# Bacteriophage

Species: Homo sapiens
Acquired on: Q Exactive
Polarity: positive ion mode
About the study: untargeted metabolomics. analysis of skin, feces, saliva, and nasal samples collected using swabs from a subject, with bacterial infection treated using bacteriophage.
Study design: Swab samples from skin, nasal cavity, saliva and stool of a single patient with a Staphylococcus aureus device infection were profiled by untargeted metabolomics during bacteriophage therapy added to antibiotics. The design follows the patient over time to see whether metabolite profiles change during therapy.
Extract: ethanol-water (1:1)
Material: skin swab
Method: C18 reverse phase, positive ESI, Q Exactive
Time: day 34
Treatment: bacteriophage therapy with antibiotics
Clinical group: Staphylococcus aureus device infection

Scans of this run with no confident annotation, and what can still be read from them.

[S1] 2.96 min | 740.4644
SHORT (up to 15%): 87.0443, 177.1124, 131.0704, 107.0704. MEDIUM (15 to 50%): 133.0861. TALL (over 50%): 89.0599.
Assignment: Likely HO-PEG16-OH, OCCOCCOCCOCCOCCOCCOCCOCCOCCOCCOCCOCCOCCOCCOCCOCCO (C32H66O17, [M+NH4]+). Likely class: Organooxygen compounds.
Annotated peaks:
  87.0443 C4H7O2+
  89.0599 C4H9O2+
  131.0704 C6H11O3+
  133.0861 C6H13O3+
  177.1124 C8H17O4+
Chance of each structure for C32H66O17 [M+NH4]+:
  HO-PEG16-OH, OCCOCCOCCOCCOCCOCCOCCOCCOCCOCCOCCOCCOCCOCCOCCOCCO, p=0.84
  none of these, p=0.16

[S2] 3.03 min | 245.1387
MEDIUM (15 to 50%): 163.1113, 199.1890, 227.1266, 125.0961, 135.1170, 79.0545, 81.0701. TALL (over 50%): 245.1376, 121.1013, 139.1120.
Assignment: Ion C12H21O5+, likely [M+H]+ of C12H20O5; structure open.
Annotated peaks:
  79.0545 C6H7+
  81.0701 C6H9+
  121.1013 C9H13+
  125.0961 C8H13O+
  135.1170 C10H15+
  139.1120 C9H15O+
  163.1113 C11H15O+ (loss of CH6O4)
  245.1376 C12H21O5+ precursor
Chance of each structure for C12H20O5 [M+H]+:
  Pandangolide 1a, CC1CCCCCC(O)C(=O)C(O)CC(=O)O1, p=0.09
  6-[5-(carboxymethyl)oxolan-2-yl]hexanoic acid, O=C(O)CCCCCC1CCC(CC(=O)O)O1, p=0.05
  O=C(O)CCCCCCCC1OC(=O)CC1O, p=0.03
  none of these, p=0.83

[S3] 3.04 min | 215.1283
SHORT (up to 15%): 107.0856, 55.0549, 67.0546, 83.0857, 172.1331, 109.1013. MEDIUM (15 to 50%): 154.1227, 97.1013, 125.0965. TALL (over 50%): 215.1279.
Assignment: Tentative composition C11H19O4+.
Annotated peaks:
  55.0549 C4H7+
  67.0546 C5H7+
  83.0857 C6H11+
  97.1013 C7H13+
  107.0856 C8H11+
  109.1013 C8H13+
  125.0965 C8H13O+ (loss of C3H6O3)
  215.1279 C11H19O4+ precursor
Chance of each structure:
  Ethylene azelate, O=C1CCCCCCCC(=O)OCCO1 as [M+H]+, p=0.09
  9-(2-hydroxyethoxy)-9-oxononanoic acid, O=C(O)CCCCCCCC(=O)OCCO as [M+H-H2O]+ (in silico), p=0.05
  none of these, p=0.86

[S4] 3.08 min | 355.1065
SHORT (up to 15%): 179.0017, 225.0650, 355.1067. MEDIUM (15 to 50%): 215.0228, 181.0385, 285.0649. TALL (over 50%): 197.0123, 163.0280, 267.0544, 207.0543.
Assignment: Likely metal adduct ion.

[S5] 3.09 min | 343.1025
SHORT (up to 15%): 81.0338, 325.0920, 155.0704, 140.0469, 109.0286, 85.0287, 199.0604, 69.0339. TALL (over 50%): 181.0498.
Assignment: [M+H-H2O]+ of C15H20O10; a weak lead is COc1cc(C(=O)OCC2OC(O)C(O)C(O)C2O)cc(OC)c1O or something close to it. Likely class: Tannins.
Annotated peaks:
  81.0338 C5H5O+
  85.0287 C4H5O2+
  109.0286 C6H5O2+
  155.0704 C8H11O3+
  181.0498 C9H9O4+
  325.0920 C15H17O8+ (loss of H2O)
Chance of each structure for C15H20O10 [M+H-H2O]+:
  COc1cc(C(=O)OCC2OC(O)C(O)C(O)C2O)cc(OC)c1O, p=0.59
  Benzoic acid + 1O, 2MeO, O-Hex, COc1cc(C(=O)OC2OC(CO)C(O)C(O)C2O)cc(OC)c1O, p=0.05
  none of these, p=0.36

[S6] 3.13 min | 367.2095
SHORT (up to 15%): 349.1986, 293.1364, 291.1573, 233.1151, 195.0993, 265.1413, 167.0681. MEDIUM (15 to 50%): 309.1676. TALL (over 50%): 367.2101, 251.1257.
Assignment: Ion C18H32NaO6+, likely [M+Na]+ of C18H32O6; structure open.
Annotated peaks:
  167.0681 C7H12NaO3+
  195.0993 C9H16NaO3+
  233.1151 C12H18NaO3+
  251.1257 C12H20NaO4+
  265.1413 C13H22NaO4+
  291.1573 C15H24NaO4+ (loss of C3H8O2)
  293.1364 C14H22NaO5+ (loss of C4H10O)
  309.1676 C15H26NaO5+ (loss of C3H6O)
  349.1986 C18H30NaO5+ (loss of H2O)
  367.2101 C18H32NaO6+ precursor

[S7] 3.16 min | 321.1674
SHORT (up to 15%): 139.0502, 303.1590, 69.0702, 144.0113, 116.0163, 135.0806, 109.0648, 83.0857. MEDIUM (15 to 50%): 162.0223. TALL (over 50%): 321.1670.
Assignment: Fragments with one fitting formula: 135.0806 C9H11O+, 109.0648 C7H9O+, 83.0857 C6H11+, 69.0702 C5H9+.

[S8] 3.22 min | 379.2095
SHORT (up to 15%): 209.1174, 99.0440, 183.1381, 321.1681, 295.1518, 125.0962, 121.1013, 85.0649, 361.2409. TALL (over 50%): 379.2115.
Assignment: Tentative composition C19H32NaO6+. This ion alone may not settle the call.
Annotated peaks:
  85.0649 C5H9O+
  99.0440 C5H7O2+
  121.1013 C9H13+
  125.0962 C8H13O+
  183.1381 C11H19O2+
  209.1174 C12H17O3+
  295.1518 C14H24NaO5+ (loss of C5H8O)
  321.1681 C16H26NaO5+ (loss of C3H6O)
  379.2115 C19H32NaO6+ precursor

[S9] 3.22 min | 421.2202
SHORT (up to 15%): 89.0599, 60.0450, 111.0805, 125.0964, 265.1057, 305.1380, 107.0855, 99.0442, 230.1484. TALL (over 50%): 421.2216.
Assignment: Tentative composition C21H34NaO7+.
Annotated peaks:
  89.0599 C4H9O2+
  99.0442 C5H7O2+
  107.0855 C8H11+
  111.0805 C7H11O+
  125.0964 C8H13O+
  265.1057 C12H18NaO5+
  421.2216 C21H34NaO7+ precursor

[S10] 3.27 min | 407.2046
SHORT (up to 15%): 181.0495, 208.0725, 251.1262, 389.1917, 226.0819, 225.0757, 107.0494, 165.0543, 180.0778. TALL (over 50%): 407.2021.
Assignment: Fragments with one fitting formula: 107.0494 C7H7O+.

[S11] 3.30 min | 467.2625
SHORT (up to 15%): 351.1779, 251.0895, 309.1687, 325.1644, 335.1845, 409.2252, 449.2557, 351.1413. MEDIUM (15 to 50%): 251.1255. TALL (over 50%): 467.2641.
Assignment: Unassigned.

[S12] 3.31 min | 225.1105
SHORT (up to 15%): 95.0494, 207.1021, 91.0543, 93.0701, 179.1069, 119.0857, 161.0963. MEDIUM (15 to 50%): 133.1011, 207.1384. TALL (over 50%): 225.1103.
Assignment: Ion C10H18NaO4+, likely [M+Na]+ of C10H18O4; structure open.
Annotated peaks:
  91.0543 C7H7+
  93.0701 C7H9+
  95.0494 C6H7O+
  119.0857 C9H11+
  133.1011 C10H13+ (loss of H5NaO4)
  225.1103 C10H18NaO4+ precursor
Chance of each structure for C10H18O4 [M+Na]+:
  Sebacic acid, O=C(O)CCCCCCCCC(=O)O, p=0.11
  none of these, p=0.89

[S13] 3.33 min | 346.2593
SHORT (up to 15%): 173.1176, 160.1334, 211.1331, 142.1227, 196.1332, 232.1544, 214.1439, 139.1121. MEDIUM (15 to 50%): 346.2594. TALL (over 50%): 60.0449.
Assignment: Ion formula C18H36NO5+; adduct and structure open. This scan alone may not settle the call.
Annotated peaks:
  139.1121 C9H15O+
  160.1334 C8H18NO2+
  173.1176 C9H17O3+
  214.1439 C11H20NO3+
  232.1544 C11H22NO4+
  346.2594 C18H36NO5+ precursor

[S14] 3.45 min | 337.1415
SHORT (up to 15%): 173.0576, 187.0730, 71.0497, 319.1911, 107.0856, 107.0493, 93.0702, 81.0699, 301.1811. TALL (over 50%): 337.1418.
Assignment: Tentative composition C19H22NaO4+.
Annotated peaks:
  71.0497 C4H7O+
  81.0699 C6H9+
  93.0702 C7H9+
  107.0493 C7H7O+
  107.0856 C8H11+
  173.0576 C9H10NaO2+
  187.0730 C10H12NaO2+
  337.1418 C19H22NaO4+ precursor

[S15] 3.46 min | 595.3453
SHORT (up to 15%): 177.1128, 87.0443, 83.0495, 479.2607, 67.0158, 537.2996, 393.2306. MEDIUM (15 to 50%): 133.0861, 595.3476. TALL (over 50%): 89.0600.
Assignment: Tentative formulas, best first: C30H52NaO10+ 0.53. Top candidate: [M+Na]+ of C30H52O10. Assuming C30H52NaO10+: peaks explained: 479.2607 C24H40NaO8+, 177.1128 C8H17O4+, 133.0861 C6H13O3+, 89.0600 C4H9O2+, 87.0443 C4H7O2+, 83.0495 C5H7O+, 67.0158 C2H4NaO+.
